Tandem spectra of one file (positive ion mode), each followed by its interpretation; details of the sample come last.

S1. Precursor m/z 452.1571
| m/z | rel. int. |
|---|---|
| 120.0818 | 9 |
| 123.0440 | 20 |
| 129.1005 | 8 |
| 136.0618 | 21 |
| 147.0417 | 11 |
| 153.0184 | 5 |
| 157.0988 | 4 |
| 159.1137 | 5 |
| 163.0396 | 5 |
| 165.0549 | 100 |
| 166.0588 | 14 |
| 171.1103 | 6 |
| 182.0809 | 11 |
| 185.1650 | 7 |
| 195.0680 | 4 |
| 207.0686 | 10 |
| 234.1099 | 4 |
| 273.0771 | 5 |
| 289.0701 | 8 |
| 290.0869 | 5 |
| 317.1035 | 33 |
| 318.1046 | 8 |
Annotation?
Fragments with one fitting formula: 136.0618 C5H6N5+, 123.0440 C7H7O2+. Commonly read as 136.0618 (protonated adenine), though other structures fit. tR 176 s.

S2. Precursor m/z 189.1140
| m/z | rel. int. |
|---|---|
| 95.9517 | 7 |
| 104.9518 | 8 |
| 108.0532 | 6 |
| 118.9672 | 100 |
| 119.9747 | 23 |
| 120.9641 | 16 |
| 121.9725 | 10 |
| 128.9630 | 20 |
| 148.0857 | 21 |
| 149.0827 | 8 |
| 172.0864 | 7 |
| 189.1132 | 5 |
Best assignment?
Ion formula probably C10H13N4+. This spectrum alone may not be enough to confirm it. Some main peaks are unassigned, so the spectrum may be mixed. tR 645 s.

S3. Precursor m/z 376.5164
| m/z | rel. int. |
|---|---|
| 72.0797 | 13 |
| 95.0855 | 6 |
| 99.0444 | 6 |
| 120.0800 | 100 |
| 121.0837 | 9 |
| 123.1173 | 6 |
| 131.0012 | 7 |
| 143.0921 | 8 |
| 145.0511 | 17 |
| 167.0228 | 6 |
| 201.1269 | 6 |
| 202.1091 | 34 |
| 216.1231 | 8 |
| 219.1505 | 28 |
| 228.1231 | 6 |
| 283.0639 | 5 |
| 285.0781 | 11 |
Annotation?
Fragments with one fitting formula: 143.0921 C5H11N4O+, 120.0800 C8H10N+, 99.0444 C5H7O2+, 95.0855 C7H11+. Commonly read as 120.0800 (phenylalanine immonium), though other structures fit. tR 213 s.

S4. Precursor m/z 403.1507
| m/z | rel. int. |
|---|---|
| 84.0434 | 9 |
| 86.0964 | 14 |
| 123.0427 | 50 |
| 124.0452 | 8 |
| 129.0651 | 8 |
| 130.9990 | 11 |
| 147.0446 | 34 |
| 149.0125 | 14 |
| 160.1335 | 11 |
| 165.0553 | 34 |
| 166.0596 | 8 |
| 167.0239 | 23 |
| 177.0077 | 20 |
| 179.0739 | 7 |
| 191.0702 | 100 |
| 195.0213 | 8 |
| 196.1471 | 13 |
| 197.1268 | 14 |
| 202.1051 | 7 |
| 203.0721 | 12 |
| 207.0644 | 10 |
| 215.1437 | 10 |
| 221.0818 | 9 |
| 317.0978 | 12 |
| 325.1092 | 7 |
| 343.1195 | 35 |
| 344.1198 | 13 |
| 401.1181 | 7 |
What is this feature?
Fragments with one fitting formula: 160.1335 C8H18NO2+, 129.0651 C5H9N2O2+, 86.0964 C5H12N+. tR 231 s.

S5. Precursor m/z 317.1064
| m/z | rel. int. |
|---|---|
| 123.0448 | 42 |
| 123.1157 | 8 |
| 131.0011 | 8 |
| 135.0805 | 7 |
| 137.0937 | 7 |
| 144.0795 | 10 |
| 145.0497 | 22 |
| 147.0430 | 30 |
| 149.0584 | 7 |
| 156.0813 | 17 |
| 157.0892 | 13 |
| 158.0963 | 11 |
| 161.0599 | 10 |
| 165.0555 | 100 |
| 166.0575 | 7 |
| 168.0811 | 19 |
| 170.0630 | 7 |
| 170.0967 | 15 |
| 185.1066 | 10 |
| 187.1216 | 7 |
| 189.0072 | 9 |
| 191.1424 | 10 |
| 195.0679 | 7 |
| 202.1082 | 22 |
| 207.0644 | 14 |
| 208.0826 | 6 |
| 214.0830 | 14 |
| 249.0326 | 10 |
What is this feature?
Reads as calcium adduct ion (CaC11H22N4O2Cl+). Estimated probability 0.52. tR 202 s.

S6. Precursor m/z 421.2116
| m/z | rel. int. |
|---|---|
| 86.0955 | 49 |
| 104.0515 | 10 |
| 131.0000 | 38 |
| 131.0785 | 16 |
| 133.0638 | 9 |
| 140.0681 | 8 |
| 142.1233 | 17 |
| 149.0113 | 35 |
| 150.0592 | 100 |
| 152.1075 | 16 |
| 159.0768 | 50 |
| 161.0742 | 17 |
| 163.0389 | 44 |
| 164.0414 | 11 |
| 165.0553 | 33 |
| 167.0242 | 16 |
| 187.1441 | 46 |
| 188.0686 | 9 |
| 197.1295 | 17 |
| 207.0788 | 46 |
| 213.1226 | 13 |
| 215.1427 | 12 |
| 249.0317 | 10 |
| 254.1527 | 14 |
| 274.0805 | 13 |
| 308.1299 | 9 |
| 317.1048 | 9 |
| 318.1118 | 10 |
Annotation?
Likely formula C17H32N4O6S ([M+H]+, ion C17H33N4O6S+). Class: Polypeptides. Estimated probability 0.96. tR 136 s.
Candidates for C17H32N4O6S [M+H]+, with the chance of each: 0.06 CSCCC(NC(=O)CNC(=O)C(NC(=O)C(N)CC(C)C)C(C)O)C(=O)O (in silico); 0.04 CCC(C)C(N)C(=O)NC(C(=O)NCC(=O)NC(CCSC)C(=O)O)C(C)O (in silico); 0.90 other
Fragment ions: 86.0955: C5H12N+; 133.0638: C9H9O+; 142.1233: C8H16NO+; 152.1075: C9H14NO+; 159.0768: C6H11N2O3+; 161.0742: C6H13N2OS+; 163.0389: C9H7O3+; 165.0553: C9H9O3+; 187.1441: C9H19N2O2+; 213.1226: C10H17N2O3+; 215.1427: C15H19O+; 254.1527: C9H24N3O3S+; 317.1048: C14H21O6S+; 318.1118: C12H20N3O5S+

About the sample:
Source given for the study: food metagenome
Instrument: maXis
Material: particulate matter from fermenting juice
Strain: apple variety Granny
Extract: methanol
Latitude and longitude as deposited: 33.09 N, 116.64 W
Time: day 13 of fermentation
Method: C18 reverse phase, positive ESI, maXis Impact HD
Data set: GFOP - Food - Plate1-26;28
Tags: Food, Global FoodOmics, GFOP, Beverage
